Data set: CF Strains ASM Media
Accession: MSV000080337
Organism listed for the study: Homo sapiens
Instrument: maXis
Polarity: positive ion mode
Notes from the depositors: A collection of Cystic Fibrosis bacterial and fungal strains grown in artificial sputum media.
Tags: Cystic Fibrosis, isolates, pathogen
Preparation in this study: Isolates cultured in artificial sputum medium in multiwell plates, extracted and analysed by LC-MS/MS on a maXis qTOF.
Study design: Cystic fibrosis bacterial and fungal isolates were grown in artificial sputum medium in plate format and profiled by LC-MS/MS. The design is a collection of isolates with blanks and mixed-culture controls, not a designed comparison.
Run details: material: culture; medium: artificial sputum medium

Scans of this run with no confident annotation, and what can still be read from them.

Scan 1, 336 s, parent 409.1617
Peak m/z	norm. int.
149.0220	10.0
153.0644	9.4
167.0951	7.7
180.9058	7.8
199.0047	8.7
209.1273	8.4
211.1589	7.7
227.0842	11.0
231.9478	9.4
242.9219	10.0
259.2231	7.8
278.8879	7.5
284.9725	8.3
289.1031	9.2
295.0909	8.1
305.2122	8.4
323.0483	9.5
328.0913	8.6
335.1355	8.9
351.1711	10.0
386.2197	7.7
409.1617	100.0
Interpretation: Ion formula probably C22H26NaO6+. A better scan would help confirm this.

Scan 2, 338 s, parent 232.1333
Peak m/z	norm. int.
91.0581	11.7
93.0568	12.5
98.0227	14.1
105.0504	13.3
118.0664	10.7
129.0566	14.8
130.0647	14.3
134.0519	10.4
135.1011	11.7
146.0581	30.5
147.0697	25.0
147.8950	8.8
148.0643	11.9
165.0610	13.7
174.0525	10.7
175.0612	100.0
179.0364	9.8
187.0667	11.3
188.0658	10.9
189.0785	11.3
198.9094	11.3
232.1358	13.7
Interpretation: Likely formula C14H17NO2 ([M+H]+, ion C14H18NO2+).

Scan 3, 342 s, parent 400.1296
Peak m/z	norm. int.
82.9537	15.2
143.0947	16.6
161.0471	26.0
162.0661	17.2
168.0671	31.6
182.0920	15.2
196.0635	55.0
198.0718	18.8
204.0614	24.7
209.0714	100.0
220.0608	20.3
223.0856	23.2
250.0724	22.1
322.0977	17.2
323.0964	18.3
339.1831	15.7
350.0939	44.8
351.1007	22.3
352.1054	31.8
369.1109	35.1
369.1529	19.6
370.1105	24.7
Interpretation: Tentative formulas, best first: C23H18N3O4+ (score 0.25, explains 83%). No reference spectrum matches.

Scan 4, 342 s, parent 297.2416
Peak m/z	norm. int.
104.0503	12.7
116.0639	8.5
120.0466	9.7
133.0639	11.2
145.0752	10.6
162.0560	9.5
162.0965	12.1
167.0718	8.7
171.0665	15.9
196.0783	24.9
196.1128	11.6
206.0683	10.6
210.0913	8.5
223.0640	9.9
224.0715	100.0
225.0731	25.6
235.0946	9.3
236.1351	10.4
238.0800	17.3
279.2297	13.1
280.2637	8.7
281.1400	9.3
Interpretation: Losses from the precursor: H2O to 279.2297. Formula: undetermined. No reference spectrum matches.

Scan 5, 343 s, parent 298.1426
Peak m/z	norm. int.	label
81.0722	8.9
93.0702	8.5	C7H9+
94.0748	7.5
98.0620	7.5
113.0597	7.5	C6H9O2+ (loss of C12H11NO)
116.0489	7.5	C8H6N+ (loss of C10H14O3)
133.0616	7.3
137.0069	8.3
144.0419	11.9
159.0725	11.4
162.0563	8.0	C9H8NO2+ (loss of C9H12O)
170.0656	7.4
188.0669	10.3
196.0761	8.5	C13H10NO+ (loss of C5H10O2)
221.8454	7.2
223.0590	11.2
224.0700	100.0	C14H10NO2+ (loss of C4H10O)
225.0729	20.6
230.0020	8.2
238.0863	10.5	C15H12NO2+ (loss of C3H8O)
273.1380	7.5
280.2670	8.8
Interpretation: Likely formula C18H19NO3 ([M+H]+, ion C18H20NO3+). A better scan would help confirm this. Estimated probability 0.82.

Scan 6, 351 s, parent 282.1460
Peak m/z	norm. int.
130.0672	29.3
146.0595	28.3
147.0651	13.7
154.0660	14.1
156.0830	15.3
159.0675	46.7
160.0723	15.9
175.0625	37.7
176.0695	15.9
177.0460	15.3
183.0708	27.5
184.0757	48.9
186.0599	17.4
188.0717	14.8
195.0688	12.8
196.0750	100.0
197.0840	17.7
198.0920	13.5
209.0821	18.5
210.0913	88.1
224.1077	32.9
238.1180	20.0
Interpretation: Reads as calcium adduct ion (CaC9H26N2O5+). Estimated probability 0.79.

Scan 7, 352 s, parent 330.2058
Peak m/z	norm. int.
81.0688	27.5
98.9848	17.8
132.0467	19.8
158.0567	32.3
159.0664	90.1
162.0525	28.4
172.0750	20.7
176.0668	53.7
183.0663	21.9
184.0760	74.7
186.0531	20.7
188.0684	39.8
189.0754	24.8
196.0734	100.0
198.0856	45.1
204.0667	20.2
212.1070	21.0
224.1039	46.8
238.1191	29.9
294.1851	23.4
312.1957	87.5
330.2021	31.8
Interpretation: Losses from the precursor: H2O to 312.1957, 2 H2O to 294.1851. Formula: undetermined. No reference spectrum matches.

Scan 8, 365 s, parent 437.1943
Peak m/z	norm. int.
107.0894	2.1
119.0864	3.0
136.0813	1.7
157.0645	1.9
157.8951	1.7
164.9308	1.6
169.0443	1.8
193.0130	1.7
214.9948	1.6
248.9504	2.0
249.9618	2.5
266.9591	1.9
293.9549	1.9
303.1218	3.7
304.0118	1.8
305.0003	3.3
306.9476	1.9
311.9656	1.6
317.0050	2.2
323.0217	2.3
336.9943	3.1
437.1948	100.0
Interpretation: Ion formula probably C24H30NaO6+.

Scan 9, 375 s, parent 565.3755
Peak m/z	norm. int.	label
113.9111	7.7
133.0617	9.6	C7H10NaO+
172.0180	7.7
175.8798	9.0
270.1826	14.1	C16H25NNaO+
272.1985	11.7	C16H27NNaO+
284.6838	7.8
288.1952	15.4
289.1978	13.6
290.1967	12.4
291.1581	8.8
291.1938	9.3
291.2311	7.8
292.1660	55.4	C18H23NNaO+
293.1672	15.5
294.1817	100.0	C18H25NNaO+
295.0771	8.5
295.1852	10.1
296.2053	8.8
299.3006	10.2
387.2280	8.3	C25H32NaO2+ (loss of C11H18N2)
439.2494	8.1
Interpretation: Ion formula probably C36H50N2NaO2+. This ion alone may not settle the call. Estimated probability 0.81.

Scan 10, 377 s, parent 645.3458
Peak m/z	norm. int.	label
169.0123	3.7	C7H5O5+
169.0440	5.7
183.0983	5.7	C8H16NaO3+
211.1300	9.9	C10H20NaO3+
212.1343	4.4
265.1519	3.8
313.2753	6.9	C19H37O3+
315.1041	39.5
316.1195	6.1
325.3260	7.9
329.1636	5.5
333.1107	8.9
353.2295	35.6
354.2311	10.0
357.1860	7.6	C16H30NaO7+
475.2165	13.6
499.2858	19.0	C24H44NaO9+ (loss of C6H10O4)
499.3967	4.3
500.2918	8.2
503.2470	7.5
625.1470	3.8
645.3439	100.0	precursor
Interpretation: Ion formula probably C30H54NaO13+. Estimated probability 0.90.
Ranked candidates for C30H54O13 [M+Na]+: CCCCCCC(CC(=O)O)OC(=O)CC(CCCCCC)OC1OC(C)C(O)C(O)C1OC1OC(C)C(O)C(O)C1O: 13%; CCCCCCCC(CC(=O)O)OC(=O)CC(CCCCC)OC1OC(C)C(O)C(O)C1OC1OC(C)C(O)C(O)C1O: 10%; none of these: 77%

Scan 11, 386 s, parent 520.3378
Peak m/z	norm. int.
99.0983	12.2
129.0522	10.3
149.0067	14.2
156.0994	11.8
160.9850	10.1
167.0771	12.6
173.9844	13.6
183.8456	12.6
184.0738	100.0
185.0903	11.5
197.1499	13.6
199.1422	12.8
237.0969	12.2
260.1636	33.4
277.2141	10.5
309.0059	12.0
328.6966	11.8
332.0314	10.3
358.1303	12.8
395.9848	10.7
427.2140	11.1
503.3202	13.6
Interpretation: The ion is C26H51NO7P+. A better scan would help confirm this. Much of the strong signal is not assigned to this ion.

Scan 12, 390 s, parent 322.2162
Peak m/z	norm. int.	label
121.1029	12.1
125.0992	9.4
159.0674	74.1
160.0703	20.5
172.0755	100.0	C11H10NO+ (loss of C11H18)
173.0827	30.3
177.0374	11.4
184.0755	13.2	C12H10NO+ (loss of C10H18)
185.0818	12.9
186.0889	27.6
198.0903	32.7	C13H12NO+ (loss of C9H16)
198.1248	9.5
199.0971	14.6
210.0918	14.2	C14H12NO+ (loss of C8H16)
211.1094	11.2
212.1037	21.9
215.1344	9.4
216.0362	9.8
224.1092	14.9
239.1317	10.2
308.2933	22.9
322.2174	24.5	precursor
Interpretation: Ion formula probably C22H28NO+. Estimated probability 0.57.

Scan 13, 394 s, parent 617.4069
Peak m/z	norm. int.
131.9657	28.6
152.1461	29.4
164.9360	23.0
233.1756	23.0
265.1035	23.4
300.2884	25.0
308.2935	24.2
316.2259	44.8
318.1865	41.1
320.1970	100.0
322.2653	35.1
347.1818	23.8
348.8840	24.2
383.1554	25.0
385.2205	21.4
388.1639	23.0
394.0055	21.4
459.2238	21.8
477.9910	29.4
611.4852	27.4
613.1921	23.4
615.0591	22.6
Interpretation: Ion formula probably C40H54N2NaO2+. This ion alone may not settle the call. Much of the strong signal is not assigned to this ion.

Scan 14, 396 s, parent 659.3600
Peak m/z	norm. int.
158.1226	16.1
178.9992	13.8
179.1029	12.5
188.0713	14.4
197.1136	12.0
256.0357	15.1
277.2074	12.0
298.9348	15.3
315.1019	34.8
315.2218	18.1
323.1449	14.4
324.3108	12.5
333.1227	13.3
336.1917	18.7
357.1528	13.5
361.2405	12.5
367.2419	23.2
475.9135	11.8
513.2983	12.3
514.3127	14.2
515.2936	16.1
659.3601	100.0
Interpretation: Ion formula probably C31H56NaO13+. A better scan would help confirm this.

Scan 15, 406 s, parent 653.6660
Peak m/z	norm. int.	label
113.0809	1.9
174.0576	1.6
178.1198	1.7
185.1737	1.7
215.1172	1.6
228.9632	1.6
275.8982	1.7
308.2947	4.3	C20H38NO+
310.3105	23.1	C20H40NO+
311.3120	6.0
313.2307	1.6
322.0985	1.9
325.3204	9.6	C20H41N2O+
326.3242	2.2
327.2239	1.8
327.3366	100.0	C20H43N2O+
327.3954	2.5
328.3398	20.5
328.3980	1.8
329.3442	4.3
354.9508	1.9
365.1384	1.6
Interpretation: Ion formula probably C40H85N4O2+. Estimated probability 0.83.

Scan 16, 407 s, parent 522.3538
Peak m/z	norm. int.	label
124.9988	12.1	C2H6O4P+
135.0848	7.8
167.9819	9.9
184.0748	100.0
185.0749	14.6
199.0887	9.8
202.1040	8.0
205.0765	12.9
206.0826	7.2	C11H12NO3+
207.0225	10.2
223.1769	8.4
233.1116	9.9
269.2230	9.5
323.1088	7.0
324.1316	8.6
350.3220	7.8
351.1383	19.8
379.1780	19.0
380.1996	8.7
420.1799	7.4
447.1924	7.8
520.2393	7.9
Interpretation: Ion formula probably C26H53NO7P+. Estimated probability 0.58.

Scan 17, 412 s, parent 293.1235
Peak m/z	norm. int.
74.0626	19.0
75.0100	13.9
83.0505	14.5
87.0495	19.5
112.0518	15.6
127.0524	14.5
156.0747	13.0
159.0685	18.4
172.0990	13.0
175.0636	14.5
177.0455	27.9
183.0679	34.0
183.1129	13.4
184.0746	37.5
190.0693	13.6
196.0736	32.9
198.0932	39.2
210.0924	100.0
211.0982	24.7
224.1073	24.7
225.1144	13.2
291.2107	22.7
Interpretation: Fragments with one fitting formula: 83.0505 C5H7O+. Formula: undetermined. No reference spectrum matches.

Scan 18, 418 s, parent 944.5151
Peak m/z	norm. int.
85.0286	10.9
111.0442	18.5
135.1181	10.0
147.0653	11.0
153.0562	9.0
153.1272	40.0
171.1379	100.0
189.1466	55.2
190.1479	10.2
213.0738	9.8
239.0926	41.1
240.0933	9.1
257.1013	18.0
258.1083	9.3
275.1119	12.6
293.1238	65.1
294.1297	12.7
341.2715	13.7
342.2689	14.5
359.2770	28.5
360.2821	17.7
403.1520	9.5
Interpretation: Fragments with one fitting formula: 135.1181 C10H15+, 85.0286 C4H5O2+. Formula: undetermined. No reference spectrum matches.

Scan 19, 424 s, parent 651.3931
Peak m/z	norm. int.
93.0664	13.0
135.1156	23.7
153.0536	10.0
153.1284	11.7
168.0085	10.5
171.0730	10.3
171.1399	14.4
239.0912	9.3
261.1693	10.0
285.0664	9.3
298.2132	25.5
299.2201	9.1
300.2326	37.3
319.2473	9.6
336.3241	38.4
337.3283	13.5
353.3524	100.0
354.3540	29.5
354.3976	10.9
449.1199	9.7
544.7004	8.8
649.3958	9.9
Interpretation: Fragments with one fitting formula: 153.1284 C10H17O+. Formula: undetermined. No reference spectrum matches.

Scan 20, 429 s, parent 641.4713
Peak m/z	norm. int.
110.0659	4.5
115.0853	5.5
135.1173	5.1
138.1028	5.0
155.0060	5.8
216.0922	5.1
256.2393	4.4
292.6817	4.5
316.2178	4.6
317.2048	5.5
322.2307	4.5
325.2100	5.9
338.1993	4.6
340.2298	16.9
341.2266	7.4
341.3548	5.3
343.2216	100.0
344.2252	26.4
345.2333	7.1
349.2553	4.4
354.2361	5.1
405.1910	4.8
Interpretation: Fragments with one fitting formula: 135.1173 C10H15+, 115.0853 C5H11N2O+. Formula: undetermined. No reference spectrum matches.

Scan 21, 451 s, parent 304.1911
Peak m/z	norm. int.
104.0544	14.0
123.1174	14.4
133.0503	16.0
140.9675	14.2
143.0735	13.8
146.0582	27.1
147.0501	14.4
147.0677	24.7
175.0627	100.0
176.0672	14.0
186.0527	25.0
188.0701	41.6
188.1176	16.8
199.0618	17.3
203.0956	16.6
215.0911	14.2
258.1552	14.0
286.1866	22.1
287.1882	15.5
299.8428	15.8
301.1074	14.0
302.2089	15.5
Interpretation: The ion is C18H26NO3+. Much of the strong signal is not assigned to this ion.

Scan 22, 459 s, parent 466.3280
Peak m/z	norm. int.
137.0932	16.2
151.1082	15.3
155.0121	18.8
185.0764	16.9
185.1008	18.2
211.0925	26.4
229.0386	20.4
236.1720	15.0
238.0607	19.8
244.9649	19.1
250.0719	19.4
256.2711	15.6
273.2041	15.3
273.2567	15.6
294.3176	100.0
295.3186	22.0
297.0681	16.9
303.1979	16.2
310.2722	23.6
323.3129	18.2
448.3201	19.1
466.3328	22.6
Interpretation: The ion is C23H49NO6P+. A better scan would help confirm this.
